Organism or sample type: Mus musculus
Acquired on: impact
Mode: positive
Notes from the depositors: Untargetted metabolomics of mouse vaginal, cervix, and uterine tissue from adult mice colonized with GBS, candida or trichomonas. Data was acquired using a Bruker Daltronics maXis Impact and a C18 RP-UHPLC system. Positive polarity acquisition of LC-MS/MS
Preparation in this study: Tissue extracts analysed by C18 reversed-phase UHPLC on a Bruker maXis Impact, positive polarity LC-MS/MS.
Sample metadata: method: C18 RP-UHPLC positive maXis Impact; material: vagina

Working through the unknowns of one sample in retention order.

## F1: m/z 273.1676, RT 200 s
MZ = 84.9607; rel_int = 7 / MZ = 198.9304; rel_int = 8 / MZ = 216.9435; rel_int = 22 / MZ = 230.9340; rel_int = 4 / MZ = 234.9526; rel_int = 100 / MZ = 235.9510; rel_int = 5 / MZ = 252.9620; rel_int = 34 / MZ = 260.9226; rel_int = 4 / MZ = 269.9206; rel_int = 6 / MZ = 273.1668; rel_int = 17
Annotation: Reads as inorganic or metal-containing ion.

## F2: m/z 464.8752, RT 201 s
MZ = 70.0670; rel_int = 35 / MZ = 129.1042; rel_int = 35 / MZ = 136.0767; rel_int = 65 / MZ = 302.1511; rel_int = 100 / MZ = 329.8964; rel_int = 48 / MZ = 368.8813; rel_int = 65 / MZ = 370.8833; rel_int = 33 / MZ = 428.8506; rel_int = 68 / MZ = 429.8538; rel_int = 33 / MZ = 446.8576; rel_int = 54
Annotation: Reads as inorganic or metal-containing ion. This scan alone may not settle the call.

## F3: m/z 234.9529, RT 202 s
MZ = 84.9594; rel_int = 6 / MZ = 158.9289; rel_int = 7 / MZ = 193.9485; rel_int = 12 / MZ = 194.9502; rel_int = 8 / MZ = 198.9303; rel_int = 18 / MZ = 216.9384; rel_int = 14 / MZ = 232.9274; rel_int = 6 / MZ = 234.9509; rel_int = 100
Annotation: Reads as inorganic or metal-containing ion.

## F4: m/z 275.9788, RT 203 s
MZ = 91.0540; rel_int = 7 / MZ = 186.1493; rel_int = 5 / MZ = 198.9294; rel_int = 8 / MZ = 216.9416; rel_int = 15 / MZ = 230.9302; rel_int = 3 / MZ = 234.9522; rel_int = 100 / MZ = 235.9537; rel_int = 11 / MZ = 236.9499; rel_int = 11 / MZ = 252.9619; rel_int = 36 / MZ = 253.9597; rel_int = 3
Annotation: Reads as inorganic or metal-containing ion.

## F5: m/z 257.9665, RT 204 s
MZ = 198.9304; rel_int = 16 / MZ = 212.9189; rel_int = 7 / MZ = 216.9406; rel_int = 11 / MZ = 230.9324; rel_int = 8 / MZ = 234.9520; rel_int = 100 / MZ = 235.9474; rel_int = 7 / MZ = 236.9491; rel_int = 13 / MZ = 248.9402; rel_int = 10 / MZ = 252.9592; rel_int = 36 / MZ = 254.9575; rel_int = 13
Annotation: Reads as inorganic or metal-containing ion.

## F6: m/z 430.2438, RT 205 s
MZ = 99.0453; rel_int = 7 / MZ = 102.0925; rel_int = 9; annotation = C5H12NO+ / MZ = 115.0391; rel_int = 15; annotation = C5H7O3+ / MZ = 123.1174; rel_int = 19; annotation = C9H15+ / MZ = 159.0661; rel_int = 34; annotation = C7H11O4+ / MZ = 202.1070; rel_int = 8; annotation = C9H16NO4+ / MZ = 216.1229; rel_int = 100; annotation = C10H18NO4+ / MZ = 217.1271; rel_int = 17 / MZ = 242.1386; rel_int = 7; annotation = C12H20NO4+ / MZ = 430.2446; rel_int = 9; annotation = C21H36NO8+ precursor
Annotation: [M+H]+ of C21H35NO8, probably COC(=O)CCC(=O)OCCN1C(C)(C)CC(OC(=O)CCC(=O)OC)CC1(C)C.
Candidates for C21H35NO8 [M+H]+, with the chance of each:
78% COC(=O)CCC(=O)OCCN1C(C)(C)CC(OC(=O)CCC(=O)OC)CC1(C)C
22% not listed

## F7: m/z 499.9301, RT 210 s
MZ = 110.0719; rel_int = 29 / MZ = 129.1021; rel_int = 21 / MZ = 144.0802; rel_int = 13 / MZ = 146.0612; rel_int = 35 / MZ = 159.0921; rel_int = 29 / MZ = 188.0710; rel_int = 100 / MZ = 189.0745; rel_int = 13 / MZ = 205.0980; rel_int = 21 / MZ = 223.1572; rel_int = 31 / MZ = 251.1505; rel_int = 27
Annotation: By mass alone: 159.0921 C10H11N2+.

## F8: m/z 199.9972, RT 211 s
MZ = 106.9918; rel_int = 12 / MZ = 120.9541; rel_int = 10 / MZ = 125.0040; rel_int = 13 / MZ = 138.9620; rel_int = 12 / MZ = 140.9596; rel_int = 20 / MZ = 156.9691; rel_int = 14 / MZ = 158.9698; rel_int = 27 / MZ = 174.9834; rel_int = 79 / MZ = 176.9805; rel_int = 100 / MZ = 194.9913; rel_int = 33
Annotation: Reads as inorganic or metal-containing ion.

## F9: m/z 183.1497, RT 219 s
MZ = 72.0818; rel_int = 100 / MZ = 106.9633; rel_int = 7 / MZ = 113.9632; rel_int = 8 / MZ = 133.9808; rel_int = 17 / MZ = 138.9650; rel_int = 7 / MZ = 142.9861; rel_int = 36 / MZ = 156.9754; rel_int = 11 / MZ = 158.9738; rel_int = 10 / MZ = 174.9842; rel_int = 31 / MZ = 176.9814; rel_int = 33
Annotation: Best ion formula, uncertain: C10H19N2O+. Some main peaks are unassigned, so the spectrum may be mixed.

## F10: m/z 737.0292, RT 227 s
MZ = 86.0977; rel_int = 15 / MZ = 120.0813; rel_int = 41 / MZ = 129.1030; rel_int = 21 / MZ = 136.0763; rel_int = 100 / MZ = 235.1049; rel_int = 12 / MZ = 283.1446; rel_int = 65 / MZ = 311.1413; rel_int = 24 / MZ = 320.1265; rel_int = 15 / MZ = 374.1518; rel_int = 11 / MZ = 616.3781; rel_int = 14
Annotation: By mass alone: 136.0763 C8H10NO+, 129.1030 C6H13N2O+, 120.0813 C8H10N+.

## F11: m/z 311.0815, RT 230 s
MZ = 92.0497; rel_int = 22; annotation = C6H6N+ / MZ = 108.0445; rel_int = 38; annotation = C6H6NO+ / MZ = 154.0616; rel_int = 11; annotation = C6H8N3O2+ / MZ = 155.0690; rel_int = 9 / MZ = 156.0118; rel_int = 40; annotation = C6H6NO2S+ / MZ = 156.0773; rel_int = 100; annotation = C6H10N3O2+ / MZ = 173.0587; rel_int = 8 / MZ = 218.0235; rel_int = 8; annotation = C6H8N3O4S+ (loss of C6H7N) / MZ = 245.1041; rel_int = 11; annotation = C12H13N4O2+ (loss of H2O2S) / MZ = 311.0817; rel_int = 17; annotation = C12H15N4O4S+ precursor
Annotation: [M+H]+ of C12H14N4O4S, probably Sulfadimethoxine, COc1cc(NS(=O)(=O)c2ccc(N)cc2)nc(OC)n1.
Candidates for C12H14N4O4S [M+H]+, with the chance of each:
79% Sulfadimethoxine, COc1cc(NS(=O)(=O)c2ccc(N)cc2)nc(OC)n1
9% sulphamoprine, COc1cc(OC)nc(NS(=O)(=O)c2ccc(N)cc2)n1
5% Sulfadoxine, COc1ncnc(NS(=O)(=O)c2ccc(N)cc2)c1OC
7% not listed

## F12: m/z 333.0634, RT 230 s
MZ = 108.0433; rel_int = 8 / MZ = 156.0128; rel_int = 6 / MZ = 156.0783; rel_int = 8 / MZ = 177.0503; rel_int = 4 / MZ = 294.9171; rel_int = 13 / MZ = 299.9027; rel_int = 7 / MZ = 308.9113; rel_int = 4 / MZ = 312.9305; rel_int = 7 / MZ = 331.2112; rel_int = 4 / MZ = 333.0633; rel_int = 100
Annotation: Ion formula C12H14N4NaO4S+; adduct and structure open.

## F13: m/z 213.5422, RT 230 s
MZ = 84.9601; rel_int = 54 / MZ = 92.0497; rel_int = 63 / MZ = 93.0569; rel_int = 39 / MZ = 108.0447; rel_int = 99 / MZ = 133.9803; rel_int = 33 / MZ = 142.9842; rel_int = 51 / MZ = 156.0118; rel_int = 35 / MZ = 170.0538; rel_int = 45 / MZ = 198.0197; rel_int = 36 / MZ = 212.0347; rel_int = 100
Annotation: No annotation.

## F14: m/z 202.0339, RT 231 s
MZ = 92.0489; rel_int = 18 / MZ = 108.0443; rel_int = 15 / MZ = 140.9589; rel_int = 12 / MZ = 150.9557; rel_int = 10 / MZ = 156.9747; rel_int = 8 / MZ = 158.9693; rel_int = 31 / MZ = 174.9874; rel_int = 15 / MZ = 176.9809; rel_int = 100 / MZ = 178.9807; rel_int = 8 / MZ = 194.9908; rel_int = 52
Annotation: Reads as inorganic or metal-containing ion.

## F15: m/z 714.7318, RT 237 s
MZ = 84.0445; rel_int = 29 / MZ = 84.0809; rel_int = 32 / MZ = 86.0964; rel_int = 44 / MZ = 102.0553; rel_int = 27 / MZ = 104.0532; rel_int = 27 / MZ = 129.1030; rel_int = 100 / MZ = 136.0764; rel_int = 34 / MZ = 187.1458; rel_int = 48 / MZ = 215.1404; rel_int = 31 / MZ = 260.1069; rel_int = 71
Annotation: By mass alone: 136.0764 C8H10NO+, 129.1030 C6H13N2O+, 102.0553 C4H8NO2+, 86.0964 C5H12N+, 84.0809 C5H10N+, 84.0445 C4H6NO+.

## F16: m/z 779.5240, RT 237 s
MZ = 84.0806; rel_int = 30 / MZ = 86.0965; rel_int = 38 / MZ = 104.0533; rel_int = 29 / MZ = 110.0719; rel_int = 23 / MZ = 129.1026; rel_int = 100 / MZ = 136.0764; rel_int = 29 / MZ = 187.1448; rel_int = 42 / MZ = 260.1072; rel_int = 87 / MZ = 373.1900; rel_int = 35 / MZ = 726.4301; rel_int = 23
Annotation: By mass alone: 136.0764 C8H10NO+, 129.1026 C6H13N2O+, 86.0965 C5H12N+, 84.0806 C5H10N+.

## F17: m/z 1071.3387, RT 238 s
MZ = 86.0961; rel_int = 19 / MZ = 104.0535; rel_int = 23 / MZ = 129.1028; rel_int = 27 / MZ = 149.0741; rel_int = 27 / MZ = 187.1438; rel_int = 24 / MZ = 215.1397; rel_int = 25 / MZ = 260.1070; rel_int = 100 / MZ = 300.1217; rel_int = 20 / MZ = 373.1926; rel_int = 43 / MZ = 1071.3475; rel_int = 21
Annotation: By mass alone: 129.1028 C6H13N2O+, 86.0961 C5H12N+.

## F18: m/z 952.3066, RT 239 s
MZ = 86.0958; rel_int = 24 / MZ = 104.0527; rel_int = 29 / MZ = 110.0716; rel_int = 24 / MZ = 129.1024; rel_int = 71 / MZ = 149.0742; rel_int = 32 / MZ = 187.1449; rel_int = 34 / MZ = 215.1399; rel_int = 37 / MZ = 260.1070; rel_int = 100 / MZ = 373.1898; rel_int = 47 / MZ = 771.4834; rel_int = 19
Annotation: By mass alone: 129.1024 C6H13N2O+, 110.0716 C5H8N3+, 86.0958 C5H12N+.

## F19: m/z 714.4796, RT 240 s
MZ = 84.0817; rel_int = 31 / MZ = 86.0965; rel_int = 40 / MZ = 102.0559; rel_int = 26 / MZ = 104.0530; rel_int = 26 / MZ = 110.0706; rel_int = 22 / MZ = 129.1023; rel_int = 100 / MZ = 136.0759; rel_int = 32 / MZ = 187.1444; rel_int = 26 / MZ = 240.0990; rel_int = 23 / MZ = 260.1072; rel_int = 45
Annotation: By mass alone: 136.0759 C8H10NO+, 102.0559 C4H8NO2+, 86.0965 C5H12N+, 84.0817 C5H10N+.

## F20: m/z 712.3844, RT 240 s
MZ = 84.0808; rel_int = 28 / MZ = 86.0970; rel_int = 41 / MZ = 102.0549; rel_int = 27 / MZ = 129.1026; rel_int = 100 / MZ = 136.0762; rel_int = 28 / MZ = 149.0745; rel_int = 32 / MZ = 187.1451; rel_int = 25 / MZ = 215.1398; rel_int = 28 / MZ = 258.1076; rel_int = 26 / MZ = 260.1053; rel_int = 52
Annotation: By mass alone: 136.0762 C8H10NO+, 129.1026 C6H13N2O+, 102.0549 C4H8NO2+, 86.0970 C5H12N+, 84.0808 C5H10N+.

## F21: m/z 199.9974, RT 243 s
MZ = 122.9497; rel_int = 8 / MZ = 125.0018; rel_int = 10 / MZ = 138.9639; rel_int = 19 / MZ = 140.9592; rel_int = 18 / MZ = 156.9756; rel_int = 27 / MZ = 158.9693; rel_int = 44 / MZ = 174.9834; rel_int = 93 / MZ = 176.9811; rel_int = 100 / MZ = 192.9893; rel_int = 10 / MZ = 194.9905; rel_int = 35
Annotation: Reads as inorganic or metal-containing ion.

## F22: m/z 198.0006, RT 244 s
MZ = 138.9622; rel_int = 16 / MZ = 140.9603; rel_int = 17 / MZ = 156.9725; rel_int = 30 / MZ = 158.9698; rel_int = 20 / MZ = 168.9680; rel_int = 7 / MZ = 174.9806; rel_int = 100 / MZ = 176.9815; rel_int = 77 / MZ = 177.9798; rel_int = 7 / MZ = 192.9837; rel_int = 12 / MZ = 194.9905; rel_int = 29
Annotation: Reads as inorganic or metal-containing ion.

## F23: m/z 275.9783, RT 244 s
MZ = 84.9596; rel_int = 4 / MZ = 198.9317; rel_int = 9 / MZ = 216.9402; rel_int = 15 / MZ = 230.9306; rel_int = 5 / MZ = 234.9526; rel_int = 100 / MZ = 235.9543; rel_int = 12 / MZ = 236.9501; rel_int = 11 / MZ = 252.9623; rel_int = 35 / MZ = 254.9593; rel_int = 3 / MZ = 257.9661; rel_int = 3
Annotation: Reads as inorganic or metal-containing ion.

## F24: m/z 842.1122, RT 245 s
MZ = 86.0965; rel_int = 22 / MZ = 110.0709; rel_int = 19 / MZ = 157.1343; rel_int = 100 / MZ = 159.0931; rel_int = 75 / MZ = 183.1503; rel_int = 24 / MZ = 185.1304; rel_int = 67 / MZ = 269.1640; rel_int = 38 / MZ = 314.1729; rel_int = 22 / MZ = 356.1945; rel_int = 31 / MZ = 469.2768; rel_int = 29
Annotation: By mass alone: 157.1343 C8H17N2O+, 110.0709 C5H8N3+, 86.0965 C5H12N+.

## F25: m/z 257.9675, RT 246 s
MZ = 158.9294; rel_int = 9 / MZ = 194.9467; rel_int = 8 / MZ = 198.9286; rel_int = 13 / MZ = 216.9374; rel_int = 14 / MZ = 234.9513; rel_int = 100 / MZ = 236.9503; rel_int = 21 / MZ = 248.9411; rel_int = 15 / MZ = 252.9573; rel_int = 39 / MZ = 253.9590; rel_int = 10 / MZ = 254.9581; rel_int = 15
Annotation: Reads as inorganic or metal-containing ion.

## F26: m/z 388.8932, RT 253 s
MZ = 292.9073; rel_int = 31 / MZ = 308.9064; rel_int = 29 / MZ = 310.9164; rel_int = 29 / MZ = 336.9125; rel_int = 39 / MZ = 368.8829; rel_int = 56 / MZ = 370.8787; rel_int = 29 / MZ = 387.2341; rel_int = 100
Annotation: Reads as inorganic or metal-containing ion.

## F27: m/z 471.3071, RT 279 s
MZ = 84.0806; rel_int = 5; annotation = C5H10N+ / MZ = 102.0917; rel_int = 100; annotation = C5H12NO+ / MZ = 103.0949; rel_int = 4 / MZ = 123.1169; rel_int = 30; annotation = C9H15+ / MZ = 124.1187; rel_int = 3 / MZ = 128.1065; rel_int = 8; annotation = C7H14NO+ / MZ = 184.1721; rel_int = 8 / MZ = 302.2002; rel_int = 4 / MZ = 424.3035; rel_int = 5 / MZ = 471.3072; rel_int = 48; annotation = C24H43N2O7+ precursor
Annotation: Ion C24H43N2O7+, likely [M+H]+ of C24H42N2O7; structure open.

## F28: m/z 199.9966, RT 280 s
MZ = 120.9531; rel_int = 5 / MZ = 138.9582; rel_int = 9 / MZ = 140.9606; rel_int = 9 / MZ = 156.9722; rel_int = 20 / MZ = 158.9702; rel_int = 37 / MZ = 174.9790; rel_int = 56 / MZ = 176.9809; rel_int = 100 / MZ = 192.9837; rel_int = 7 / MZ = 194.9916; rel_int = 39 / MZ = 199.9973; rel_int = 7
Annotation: Reads as inorganic or metal-containing ion.

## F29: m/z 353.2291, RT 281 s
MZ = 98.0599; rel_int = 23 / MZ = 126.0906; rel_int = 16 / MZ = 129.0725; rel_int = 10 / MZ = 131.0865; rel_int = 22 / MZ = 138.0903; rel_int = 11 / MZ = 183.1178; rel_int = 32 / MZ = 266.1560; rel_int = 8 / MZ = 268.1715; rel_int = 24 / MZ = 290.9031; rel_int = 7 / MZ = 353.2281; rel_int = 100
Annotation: By mass alone: 131.0865 C10H11+.

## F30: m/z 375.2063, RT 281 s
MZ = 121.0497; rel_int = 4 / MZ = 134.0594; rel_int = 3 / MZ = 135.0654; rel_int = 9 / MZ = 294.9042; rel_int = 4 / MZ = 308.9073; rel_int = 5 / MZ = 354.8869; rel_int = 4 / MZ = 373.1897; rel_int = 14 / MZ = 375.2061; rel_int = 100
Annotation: Best ion formula, uncertain: C24H27N2O2+. This scan alone may not settle the call.

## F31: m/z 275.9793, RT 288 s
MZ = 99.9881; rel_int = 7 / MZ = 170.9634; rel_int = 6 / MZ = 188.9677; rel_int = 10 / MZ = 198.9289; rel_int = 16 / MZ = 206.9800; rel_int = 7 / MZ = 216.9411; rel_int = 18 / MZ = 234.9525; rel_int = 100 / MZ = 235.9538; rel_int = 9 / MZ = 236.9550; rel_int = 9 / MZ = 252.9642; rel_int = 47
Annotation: Reads as inorganic or metal-containing ion.

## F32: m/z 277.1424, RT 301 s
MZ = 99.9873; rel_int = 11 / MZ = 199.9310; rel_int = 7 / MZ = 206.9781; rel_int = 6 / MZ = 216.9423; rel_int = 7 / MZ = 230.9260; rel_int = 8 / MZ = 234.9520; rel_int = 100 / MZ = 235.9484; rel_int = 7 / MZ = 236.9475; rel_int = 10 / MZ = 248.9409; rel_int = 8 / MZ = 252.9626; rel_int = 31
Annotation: Reads as inorganic or metal-containing ion.

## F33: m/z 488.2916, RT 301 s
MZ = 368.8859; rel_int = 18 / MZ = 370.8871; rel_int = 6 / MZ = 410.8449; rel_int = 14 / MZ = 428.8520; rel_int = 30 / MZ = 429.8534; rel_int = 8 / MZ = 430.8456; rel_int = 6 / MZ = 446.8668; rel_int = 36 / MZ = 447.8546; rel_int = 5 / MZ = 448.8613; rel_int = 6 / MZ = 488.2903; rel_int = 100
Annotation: Best ion formula, uncertain: C28H39N3NaO3+. This scan alone may not settle the call.

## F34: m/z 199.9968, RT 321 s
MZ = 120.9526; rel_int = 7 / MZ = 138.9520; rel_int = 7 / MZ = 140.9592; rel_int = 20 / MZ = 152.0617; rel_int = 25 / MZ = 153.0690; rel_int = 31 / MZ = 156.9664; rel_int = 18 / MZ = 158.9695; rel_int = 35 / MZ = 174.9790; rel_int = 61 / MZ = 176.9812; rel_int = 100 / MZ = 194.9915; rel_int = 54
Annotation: Reads as inorganic or metal-containing ion.
